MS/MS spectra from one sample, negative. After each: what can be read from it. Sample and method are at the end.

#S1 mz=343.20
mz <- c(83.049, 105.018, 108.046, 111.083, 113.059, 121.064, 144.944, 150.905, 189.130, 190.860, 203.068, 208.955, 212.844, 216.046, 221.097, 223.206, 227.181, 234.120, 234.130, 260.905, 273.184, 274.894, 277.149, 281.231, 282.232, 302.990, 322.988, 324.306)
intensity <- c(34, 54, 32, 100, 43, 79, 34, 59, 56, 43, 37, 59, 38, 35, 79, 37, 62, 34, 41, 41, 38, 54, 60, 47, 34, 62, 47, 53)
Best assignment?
No confident formula. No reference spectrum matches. Eluted at 800 s. Collision energy 15.

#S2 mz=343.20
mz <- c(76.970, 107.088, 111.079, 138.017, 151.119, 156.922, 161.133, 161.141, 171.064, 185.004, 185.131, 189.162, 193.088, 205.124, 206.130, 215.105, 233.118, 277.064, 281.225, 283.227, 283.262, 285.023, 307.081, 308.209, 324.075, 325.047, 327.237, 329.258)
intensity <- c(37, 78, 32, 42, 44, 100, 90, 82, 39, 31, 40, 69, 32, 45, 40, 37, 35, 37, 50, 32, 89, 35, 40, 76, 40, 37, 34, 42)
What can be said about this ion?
No confident formula. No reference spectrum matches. Eluted at 810 s. Collision energy 15.

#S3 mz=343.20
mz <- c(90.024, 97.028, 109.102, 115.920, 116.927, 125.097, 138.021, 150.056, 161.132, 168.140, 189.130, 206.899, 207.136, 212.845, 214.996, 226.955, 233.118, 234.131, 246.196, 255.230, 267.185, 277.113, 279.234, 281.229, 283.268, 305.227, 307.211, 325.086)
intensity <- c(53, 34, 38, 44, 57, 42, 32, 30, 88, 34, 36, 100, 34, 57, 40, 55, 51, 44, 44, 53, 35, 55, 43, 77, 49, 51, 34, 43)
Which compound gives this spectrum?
No confident formula. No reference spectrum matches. Eluted at 816 s. Collision energy 15.

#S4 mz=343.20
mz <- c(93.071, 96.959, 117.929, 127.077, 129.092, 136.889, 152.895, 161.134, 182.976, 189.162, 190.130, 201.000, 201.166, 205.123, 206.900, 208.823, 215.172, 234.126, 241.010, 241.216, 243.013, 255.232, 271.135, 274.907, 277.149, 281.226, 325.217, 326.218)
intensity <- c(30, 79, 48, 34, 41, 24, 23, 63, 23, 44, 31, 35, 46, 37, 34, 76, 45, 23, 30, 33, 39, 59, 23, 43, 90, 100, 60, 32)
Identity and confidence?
No confident formula. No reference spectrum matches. Eluted at 818 s. Collision energy 15.

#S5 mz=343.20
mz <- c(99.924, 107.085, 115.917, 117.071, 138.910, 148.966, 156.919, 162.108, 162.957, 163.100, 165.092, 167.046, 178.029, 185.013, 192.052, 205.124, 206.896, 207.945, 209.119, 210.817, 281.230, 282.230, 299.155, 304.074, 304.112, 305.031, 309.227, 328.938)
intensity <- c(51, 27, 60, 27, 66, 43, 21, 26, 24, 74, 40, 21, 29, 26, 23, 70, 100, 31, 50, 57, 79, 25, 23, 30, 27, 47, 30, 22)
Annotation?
No confident formula. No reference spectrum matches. Eluted at 835 s. Collision energy 15.

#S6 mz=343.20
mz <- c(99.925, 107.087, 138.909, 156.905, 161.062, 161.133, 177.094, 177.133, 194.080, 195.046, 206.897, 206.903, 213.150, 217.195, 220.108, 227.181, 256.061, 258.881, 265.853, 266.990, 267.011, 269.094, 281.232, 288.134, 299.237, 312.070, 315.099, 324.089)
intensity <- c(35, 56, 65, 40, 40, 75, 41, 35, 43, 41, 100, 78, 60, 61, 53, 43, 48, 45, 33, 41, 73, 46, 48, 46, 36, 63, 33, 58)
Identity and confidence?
No confident formula. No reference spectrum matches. Eluted at 837 s. Collision energy 15.

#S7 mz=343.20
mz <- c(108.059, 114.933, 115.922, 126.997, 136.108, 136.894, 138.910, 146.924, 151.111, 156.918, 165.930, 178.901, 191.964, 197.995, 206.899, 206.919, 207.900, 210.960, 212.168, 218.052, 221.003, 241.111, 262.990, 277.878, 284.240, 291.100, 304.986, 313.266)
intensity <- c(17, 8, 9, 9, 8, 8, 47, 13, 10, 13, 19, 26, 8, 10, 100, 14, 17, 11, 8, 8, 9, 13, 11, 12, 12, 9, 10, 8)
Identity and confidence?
No confident formula. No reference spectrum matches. Eluted at 842 s. Collision energy 15.

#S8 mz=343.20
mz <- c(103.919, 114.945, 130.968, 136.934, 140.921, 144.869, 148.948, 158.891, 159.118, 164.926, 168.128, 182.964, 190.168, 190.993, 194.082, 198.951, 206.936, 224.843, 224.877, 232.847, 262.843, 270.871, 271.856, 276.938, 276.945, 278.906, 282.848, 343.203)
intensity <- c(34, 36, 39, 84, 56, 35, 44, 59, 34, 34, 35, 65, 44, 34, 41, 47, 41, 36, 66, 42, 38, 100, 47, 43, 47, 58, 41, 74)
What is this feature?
No confident formula. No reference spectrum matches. Eluted at 892 s. Collision energy 15.

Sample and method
Instrument: Waters SYNAPT G2-S
